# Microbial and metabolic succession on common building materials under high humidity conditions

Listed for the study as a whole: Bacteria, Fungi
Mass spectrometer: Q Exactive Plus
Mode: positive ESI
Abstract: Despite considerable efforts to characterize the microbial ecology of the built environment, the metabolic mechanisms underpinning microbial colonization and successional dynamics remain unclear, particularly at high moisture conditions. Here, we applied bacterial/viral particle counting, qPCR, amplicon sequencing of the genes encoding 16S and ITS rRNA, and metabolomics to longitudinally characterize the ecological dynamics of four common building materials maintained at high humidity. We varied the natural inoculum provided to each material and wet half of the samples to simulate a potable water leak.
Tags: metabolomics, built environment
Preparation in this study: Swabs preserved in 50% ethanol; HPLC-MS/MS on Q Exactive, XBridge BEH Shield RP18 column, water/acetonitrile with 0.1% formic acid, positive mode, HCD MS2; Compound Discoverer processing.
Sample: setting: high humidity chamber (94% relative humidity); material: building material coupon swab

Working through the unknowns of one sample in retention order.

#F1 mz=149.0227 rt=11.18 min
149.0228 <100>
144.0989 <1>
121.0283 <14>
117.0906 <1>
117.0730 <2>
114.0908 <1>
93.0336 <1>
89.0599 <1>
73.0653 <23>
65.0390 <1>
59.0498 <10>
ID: Ion formula C8H5O3+; adduct and structure open.

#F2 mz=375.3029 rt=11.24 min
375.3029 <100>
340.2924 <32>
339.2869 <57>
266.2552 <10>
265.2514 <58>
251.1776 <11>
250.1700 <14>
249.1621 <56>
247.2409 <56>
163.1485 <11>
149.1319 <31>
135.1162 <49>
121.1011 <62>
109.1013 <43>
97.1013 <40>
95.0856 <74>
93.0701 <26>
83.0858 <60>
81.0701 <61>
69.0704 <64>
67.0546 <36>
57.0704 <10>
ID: Tentative composition C28H39+. Another ion of the same compound would help confirm this. Estimated probability 0.58.
Fragment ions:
375.3029: C28H39+ precursor
247.2409: C18H31+ loss of C10H8
163.1485: C12H19+
149.1319: C11H17+
135.1162: C10H15+
121.1011: C9H13+
109.1013: C8H13+
97.1013: C7H13+
95.0856: C7H11+
93.0701: C7H9+
83.0858: C6H11+
81.0701: C6H9+
69.0704: C5H9+
67.0546: C5H7+
57.0704: C4H9+

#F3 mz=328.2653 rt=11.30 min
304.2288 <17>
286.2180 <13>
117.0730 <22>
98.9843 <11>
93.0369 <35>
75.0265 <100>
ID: Tentative formulas, best first: C19H38NOS+ (54% of fragment height).

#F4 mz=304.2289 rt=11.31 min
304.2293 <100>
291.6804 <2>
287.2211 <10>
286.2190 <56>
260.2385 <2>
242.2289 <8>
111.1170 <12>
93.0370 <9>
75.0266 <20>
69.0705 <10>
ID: Mass differences fit H2O to 286.2190. By mass alone: 111.1170 C8H15+. Tentative formulas, best first: C16H34NO2S+ (58% of fragment height).

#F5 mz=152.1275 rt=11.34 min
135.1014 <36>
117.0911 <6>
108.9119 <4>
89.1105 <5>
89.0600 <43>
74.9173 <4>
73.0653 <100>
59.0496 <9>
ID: [M+NH4]+ of C6H14O3, probably 2-(2-Ethoxyethoxy)ethanol, CCOCCOCCO. Estimated probability 0.81.
Possible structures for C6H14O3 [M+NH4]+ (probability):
2-(2-Ethoxyethoxy)ethanol, CCOCCOCCO, p=81%
other, p=19%
Fragment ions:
135.1014: C6H15O3+ loss of NH3
117.0911: C6H13O2+ loss of H2O + NH3
89.0600: C4H9O2+ loss of C2H9NO
73.0653: C4H9O+ from *CCOCC
59.0496: C3H7O+ loss of C3H11NO2

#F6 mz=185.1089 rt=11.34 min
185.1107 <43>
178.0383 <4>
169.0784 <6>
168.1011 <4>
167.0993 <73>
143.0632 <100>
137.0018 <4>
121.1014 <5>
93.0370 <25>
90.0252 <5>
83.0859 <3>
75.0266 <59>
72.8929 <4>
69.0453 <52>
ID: Mass differences fit H2O to 167.0993, C3H6 to 143.0632.

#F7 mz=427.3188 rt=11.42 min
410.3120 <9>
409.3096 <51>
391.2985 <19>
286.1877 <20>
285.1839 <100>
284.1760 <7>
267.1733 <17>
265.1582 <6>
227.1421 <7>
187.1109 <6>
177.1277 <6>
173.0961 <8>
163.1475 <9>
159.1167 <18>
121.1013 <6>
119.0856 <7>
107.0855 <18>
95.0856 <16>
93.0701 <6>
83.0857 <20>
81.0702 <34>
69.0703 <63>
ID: Tentative composition C28H43O3+. A better scan would help confirm this. Estimated probability 0.87.
Fragment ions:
409.3096: C28H41O2+ loss of H2O
391.2985: C28H39O+ loss of 2 H2O
285.1839: C19H25O2+ loss of C9H18O
267.1733: C19H23O+ loss of C9H20O2
227.1421: C16H19O+
187.1109: C13H15O+
177.1277: C12H17O+
173.0961: C12H13O+
163.1475: C12H19+
159.1167: C12H15+
121.1013: C9H13+
119.0856: C9H11+
107.0855: C8H11+
95.0856: C7H11+
93.0701: C7H9+
83.0857: C6H11+
81.0702: C6H9+
69.0703: C5H9+

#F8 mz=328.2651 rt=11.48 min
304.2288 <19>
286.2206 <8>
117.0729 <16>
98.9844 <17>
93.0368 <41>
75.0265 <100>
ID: Tentative formulas, best first: C19H38NOS+ (64% of fragment height).

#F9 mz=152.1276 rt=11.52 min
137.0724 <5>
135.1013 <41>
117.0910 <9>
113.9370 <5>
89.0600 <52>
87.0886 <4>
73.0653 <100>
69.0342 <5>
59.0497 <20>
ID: [M+NH4]+ of C6H14O3, probably 2-(2-Ethoxyethoxy)ethanol, CCOCCOCCO. Class: Organooxygen compounds. Estimated probability 0.81.
Possible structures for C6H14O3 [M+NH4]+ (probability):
2-(2-Ethoxyethoxy)ethanol, CCOCCOCCO, p=81%
other, p=19%
Fragment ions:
135.1013: C6H15O3+ loss of NH3
117.0910: C6H13O2+ loss of H2O + NH3
89.0600: C4H9O2+ loss of C2H9NO
73.0653: C4H9O+ from *CCOCC
69.0342: C4H5O+ loss of C2H13NO2
59.0497: C3H7O+ loss of C3H11NO2

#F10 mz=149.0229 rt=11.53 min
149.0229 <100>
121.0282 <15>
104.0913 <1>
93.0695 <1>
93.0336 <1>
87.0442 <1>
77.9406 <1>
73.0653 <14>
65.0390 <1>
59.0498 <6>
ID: Ion formula C8H5O3+; adduct and structure open.

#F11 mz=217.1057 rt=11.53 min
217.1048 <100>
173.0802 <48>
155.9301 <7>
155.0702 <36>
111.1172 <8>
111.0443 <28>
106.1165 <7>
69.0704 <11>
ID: Tentative formulas, best first: C10H17O5+ (83% of fragment height). Top candidate: [M+H]+ of C10H16O5. If C10H17O5+: peaks explained: 173.0802 C8H13O4+, 155.0702 C8H11O3+, 111.1172 C8H15+, 111.0443 C6H7O2+, 69.0704 C5H9+.

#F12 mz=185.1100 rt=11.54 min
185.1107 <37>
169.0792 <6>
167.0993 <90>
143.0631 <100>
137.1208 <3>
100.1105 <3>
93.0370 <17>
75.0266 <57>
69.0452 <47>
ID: Mass differences fit H2O to 167.0993, C3H6 to 143.0631. By mass alone: 69.0452 C3H5N2+.

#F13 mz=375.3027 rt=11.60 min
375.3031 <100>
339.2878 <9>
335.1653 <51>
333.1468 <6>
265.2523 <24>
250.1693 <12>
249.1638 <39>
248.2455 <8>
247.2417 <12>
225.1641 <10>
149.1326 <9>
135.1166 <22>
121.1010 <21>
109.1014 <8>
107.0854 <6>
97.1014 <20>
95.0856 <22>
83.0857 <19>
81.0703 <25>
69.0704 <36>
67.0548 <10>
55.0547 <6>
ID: Tentative composition C28H39+. Another ion of the same compound would help confirm this. Estimated probability 0.73.
Fragment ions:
375.3031: C28H39+ precursor
249.1638: C19H21+ loss of C9H18
247.2417: C18H31+ loss of C10H8
225.1641: C17H21+ loss of C11H18
149.1326: C11H17+
135.1166: C10H15+
121.1010: C9H13+
109.1014: C8H13+
107.0854: C8H11+
97.1014: C7H13+
95.0856: C7H11+
83.0857: C6H11+
81.0703: C6H9+
69.0704: C5H9+
67.0548: C5H7+
55.0547: C4H7+

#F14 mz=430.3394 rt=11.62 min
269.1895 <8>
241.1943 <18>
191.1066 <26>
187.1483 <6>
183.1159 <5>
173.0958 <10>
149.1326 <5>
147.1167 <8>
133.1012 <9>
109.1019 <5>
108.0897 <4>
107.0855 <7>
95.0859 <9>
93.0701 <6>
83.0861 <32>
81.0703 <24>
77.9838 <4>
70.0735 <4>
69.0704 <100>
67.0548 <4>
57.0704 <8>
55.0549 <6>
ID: Tentative composition C28H45O3+. What was isolated is the M+1 isotope of that ion. Estimated probability 0.66.

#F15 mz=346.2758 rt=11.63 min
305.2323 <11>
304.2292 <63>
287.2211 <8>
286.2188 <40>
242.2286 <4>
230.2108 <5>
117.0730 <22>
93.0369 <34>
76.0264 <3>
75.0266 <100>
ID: Mass differences fit C3H6 to 304.2292. Tentative formulas, best first: C19H40NO2S+ (79% of fragment height).

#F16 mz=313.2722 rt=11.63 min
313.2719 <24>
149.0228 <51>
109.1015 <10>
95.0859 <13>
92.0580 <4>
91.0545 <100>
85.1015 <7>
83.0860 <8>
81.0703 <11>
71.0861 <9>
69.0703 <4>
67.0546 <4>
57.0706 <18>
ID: Tentatively the lipid MG 16:0 (C19H38O4, [M+H-H2O]+). Estimated probability 0.57.
Fragment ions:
313.2719: C19H37O3+ precursor
109.1015: C8H13+
95.0859: C7H11+
91.0545: C7H7+
85.1015: C6H13+
83.0860: C6H11+
81.0703: C6H9+
71.0861: C5H11+
69.0703: C5H9+
67.0546: C5H7+
57.0706: C4H9+

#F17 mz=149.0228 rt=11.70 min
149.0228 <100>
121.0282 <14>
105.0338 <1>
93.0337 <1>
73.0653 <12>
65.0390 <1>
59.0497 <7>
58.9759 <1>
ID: Ion formula C8H5O3+; adduct and structure open.

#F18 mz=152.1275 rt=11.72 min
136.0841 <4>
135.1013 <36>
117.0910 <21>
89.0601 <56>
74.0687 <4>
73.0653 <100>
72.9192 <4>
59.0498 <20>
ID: [M+NH4]+ of C6H14O3, probably 2-(2-Ethoxyethoxy)ethanol, CCOCCOCCO. Estimated probability 0.81.
Possible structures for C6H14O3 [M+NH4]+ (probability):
2-(2-Ethoxyethoxy)ethanol, CCOCCOCCO, p=81%
other, p=19%
Fragment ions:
135.1013: C6H15O3+ loss of NH3
117.0910: C6H13O2+ loss of H2O + NH3
89.0601: C4H9O2+ loss of C2H9NO
73.0653: C4H9O+ from *CCOCC
59.0498: C3H7O+ loss of C3H11NO2

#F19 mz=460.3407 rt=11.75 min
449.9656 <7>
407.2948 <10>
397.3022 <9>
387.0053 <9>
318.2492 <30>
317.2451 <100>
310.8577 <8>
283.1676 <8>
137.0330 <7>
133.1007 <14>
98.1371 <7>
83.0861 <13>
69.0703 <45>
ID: Ion formula C28H46NO4+; adduct and structure open. A better scan would help confirm this.

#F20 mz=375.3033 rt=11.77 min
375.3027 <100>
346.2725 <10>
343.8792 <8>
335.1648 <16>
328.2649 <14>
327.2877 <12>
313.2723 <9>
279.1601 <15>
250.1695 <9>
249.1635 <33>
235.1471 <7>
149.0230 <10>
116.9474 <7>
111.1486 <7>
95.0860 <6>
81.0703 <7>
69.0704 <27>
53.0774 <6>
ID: Ion formula C28H39+; adduct and structure open. Another ion of the same compound would help confirm this.

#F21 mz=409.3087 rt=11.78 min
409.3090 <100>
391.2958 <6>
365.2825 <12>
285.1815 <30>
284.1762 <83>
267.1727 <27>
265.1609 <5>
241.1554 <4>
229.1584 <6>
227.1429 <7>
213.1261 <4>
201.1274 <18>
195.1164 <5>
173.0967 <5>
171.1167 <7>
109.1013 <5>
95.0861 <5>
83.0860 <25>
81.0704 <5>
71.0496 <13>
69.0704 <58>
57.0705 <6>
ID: Tentative composition C28H41O2+. Estimated probability 0.89.
Fragment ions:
409.3090: C28H41O2+ precursor
365.2825: C26H37O+ loss of C2H4O
284.1762: C19H24O2+•
229.1584: C16H21O+ loss of C12H20O
227.1429: C16H19O+ loss of C12H22O
201.1274: C14H17O+
195.1164: C15H15+
173.0967: C12H13O+
171.1167: C13H15+
109.1013: C8H13+
95.0861: C7H11+
83.0860: C6H11+
81.0704: C6H9+
71.0496: C4H7O+
69.0704: C5H9+
57.0705: C4H9+

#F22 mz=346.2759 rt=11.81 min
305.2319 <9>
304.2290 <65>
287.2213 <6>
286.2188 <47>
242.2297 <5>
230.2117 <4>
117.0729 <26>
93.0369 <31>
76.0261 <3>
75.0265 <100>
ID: Mass differences fit C3H6 to 304.2290. Tentative formulas, best first: C19H40NO2S+ (82% of fragment height).
